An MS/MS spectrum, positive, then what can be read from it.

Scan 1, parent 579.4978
89.0589 7
227.2009 100 C14H27O2+
255.2307 8
325.2732 7 C20H37O3+
401.2667 10
461.2870 14
521.3094 24
522.3160 7
577.3571 20
579.5020 48 C36H67O5+ precursor
Annotation: Ion formula probably C36H67O5+. This ion alone may not settle the call. Estimated probability 0.76. Retention 6.7 min.

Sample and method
Source: Homo sapiens
MS platform: maXis impact HD
Extract: 90% ethanol-water
Material: stool (fecal swab)
Method: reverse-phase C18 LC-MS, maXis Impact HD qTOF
Study: American Gut Phase 1 - Metabolomics
Repository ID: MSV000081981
